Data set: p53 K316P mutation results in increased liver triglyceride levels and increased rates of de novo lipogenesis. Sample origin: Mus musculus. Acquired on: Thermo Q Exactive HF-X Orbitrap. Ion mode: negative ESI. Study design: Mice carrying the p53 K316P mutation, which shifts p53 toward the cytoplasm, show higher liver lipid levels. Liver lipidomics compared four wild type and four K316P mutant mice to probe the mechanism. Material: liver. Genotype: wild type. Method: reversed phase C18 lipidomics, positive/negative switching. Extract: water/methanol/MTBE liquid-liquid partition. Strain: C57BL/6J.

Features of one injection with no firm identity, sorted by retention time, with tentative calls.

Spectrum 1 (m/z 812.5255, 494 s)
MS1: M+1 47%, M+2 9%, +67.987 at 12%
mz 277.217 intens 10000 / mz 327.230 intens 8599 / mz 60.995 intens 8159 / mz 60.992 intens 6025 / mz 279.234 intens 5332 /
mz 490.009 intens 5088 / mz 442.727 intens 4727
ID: Best ion formula, uncertain: C47H75NO8P-.

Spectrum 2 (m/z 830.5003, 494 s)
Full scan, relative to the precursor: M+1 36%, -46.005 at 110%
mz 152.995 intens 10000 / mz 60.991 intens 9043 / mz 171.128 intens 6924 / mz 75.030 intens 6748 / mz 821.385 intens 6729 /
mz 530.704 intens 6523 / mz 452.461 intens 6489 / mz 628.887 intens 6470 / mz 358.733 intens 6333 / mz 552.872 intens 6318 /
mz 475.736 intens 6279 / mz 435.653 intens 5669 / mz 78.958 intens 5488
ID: Composition C46H73NO10P-; not identified further. This ion alone may not settle the call. Much of the strong signal is not assigned to this ion.

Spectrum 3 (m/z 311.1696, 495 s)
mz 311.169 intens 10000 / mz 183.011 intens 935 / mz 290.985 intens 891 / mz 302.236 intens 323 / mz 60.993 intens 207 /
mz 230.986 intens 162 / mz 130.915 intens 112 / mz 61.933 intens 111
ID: Composition C17H27O3S-; not identified further. This scan alone may not settle the call.

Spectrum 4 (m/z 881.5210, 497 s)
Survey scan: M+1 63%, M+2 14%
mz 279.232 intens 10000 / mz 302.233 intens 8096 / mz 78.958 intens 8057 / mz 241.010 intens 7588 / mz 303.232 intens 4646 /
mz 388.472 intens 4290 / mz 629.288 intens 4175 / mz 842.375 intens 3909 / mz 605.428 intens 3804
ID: Composition C47H78O13P-; not identified further. This scan alone may not settle the call.

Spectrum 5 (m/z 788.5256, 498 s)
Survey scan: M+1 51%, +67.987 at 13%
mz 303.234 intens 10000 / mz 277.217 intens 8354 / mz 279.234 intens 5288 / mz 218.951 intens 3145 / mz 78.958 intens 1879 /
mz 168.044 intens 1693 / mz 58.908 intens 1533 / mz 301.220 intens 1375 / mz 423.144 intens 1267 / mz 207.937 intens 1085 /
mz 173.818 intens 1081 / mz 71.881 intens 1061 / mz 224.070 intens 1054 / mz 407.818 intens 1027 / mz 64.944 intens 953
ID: Likely formula C45H76NO8P ([M-H]-, ion C45H75NO8P-). Likely class: Glycerophospholipids.
Peaks:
- m/z 168.044 C4H11NO4P-
- m/z 224.070 C7H15NO5P-
- m/z 277.217 C18H29O2-
- m/z 279.234 C18H31O2-
- m/z 301.220 C20H29O2-
- m/z 303.234 C20H31O2-
Candidates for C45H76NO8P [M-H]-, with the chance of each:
- CCC=CCC=CCC=CCCCCCCCC(=O)OCC(COP(=O)(O)OCCN(C)C)OC(=O)CCCC=CCC=CCC=CCC=CCCCCC: 0.15
- CCC=CCC=CCC=CCC=CCCCCCCC(=O)OCC(COP(=O)(O)OCCN(C)C)OC(=O)CCCCCCCC=CCC=CCC=CCC: 0.13
- something else: 0.72

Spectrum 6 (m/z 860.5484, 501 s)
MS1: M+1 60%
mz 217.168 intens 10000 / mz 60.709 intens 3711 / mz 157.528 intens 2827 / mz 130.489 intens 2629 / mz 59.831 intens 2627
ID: Best ion formula, uncertain: C48H79NO10P-. This scan alone may not settle the call. Much of the strong signal is not assigned to this ion.

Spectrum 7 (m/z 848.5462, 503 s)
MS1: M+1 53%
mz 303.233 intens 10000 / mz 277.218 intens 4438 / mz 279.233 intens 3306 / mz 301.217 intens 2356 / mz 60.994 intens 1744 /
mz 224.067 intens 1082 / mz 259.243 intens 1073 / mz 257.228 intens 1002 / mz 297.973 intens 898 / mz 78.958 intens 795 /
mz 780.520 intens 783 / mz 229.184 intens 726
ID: Likely formula C46H78NO8P ([M+HCOO]-, ion C47H79NO10P-). Likely class: Glycerophospholipids.
Peaks:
- m/z 60.994 CHO3-
- m/z 257.228 C19H29-
- m/z 259.243 C19H31-
- m/z 277.218 C18H29O2-
- m/z 303.233 C20H31O2-
- m/z 780.520 C43H75NO9P- (C4H4O lost)

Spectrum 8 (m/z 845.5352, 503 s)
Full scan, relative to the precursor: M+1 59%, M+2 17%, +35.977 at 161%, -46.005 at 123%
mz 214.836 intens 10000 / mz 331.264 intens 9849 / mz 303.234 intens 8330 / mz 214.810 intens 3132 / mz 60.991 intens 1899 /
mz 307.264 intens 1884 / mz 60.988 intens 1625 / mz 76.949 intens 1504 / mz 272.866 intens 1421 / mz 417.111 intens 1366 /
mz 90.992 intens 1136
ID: Composition C48H78O10P-; not identified further.

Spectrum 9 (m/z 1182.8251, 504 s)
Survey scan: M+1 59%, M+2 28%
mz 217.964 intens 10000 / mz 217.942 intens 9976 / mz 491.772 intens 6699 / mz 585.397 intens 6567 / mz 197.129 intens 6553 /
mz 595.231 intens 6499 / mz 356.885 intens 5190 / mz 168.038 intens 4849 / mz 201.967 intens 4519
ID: Best ion formula, uncertain: C62H108N11O11-. This ion alone may not settle the call. Much of the strong signal is not assigned to this ion.

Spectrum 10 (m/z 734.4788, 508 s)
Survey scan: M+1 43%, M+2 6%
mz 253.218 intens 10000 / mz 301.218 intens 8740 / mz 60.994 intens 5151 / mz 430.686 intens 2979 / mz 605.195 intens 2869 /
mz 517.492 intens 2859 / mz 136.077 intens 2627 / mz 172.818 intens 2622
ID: Best ion formula, uncertain: C41H69NO8P-.
Peaks:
- m/z 60.994 CHO3-
- m/z 136.077 C8H10NO-
- m/z 253.218 C16H29O2-
- m/z 301.218 C20H29O2-

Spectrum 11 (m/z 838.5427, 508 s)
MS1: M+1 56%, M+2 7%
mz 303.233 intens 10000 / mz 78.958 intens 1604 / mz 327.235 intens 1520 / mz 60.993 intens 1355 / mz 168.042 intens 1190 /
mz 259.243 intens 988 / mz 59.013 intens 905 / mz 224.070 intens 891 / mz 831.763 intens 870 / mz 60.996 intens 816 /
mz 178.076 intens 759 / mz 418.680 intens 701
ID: Likely formula C49H78NO8P ([M-H]-, ion C49H77NO8P-). Likely class: Glycerophospholipids.
Peaks:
- m/z 60.993 CHO3-
- m/z 224.070 C7H15NO5P-
- m/z 259.243 C19H31-
- m/z 303.233 C20H31O2-
- m/z 327.235 C22H31O2-
Candidates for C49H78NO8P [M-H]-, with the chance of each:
- CCC=CCC=CCC=CCC=CCC=CCC=CCCC(=O)OC(COC(=O)CCCCCCC=CCC=CCC=CCC=CCC)COP(=O)(O)OCCN(C)C: 0.20
- CCC=CCC=CCC=CCC=CCC=CCC=CCCC(=O)OCC(COP(=O)(O)OCCN(C)C)OC(=O)CCCCCCC=CCC=CCC=CCC=CCC: 0.18
- something else: 0.62

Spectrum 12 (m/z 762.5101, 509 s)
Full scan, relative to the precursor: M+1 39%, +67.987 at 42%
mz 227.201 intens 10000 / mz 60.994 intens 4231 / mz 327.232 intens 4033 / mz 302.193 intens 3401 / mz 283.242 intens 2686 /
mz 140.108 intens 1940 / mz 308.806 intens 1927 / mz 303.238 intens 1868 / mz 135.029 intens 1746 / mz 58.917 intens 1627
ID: Composition C43H73NO8P-; not identified further. This scan alone may not settle the call.

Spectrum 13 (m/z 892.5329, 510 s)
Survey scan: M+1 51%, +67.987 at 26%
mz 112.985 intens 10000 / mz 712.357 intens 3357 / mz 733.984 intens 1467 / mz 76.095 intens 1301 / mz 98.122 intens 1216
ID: Best ion formula, uncertain: C46H80NNaO12P-. This ion alone may not settle the call.

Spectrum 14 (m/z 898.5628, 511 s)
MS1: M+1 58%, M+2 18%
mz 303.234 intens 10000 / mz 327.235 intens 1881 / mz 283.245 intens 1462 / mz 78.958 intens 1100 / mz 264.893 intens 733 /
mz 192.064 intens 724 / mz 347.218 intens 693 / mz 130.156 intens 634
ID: Probably PC 42:10, C50H80NO8P, as [M+HCOO]-.
Peaks:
- m/z 283.245 C21H31-
- m/z 303.234 C20H31O2-
- m/z 327.235 C22H31O2-

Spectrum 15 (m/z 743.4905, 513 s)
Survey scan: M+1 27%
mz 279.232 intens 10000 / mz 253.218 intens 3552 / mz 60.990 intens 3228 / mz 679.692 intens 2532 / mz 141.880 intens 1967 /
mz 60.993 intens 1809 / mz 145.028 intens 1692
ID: Composition C40H72O10P-; not identified further. This scan alone may not settle the call.
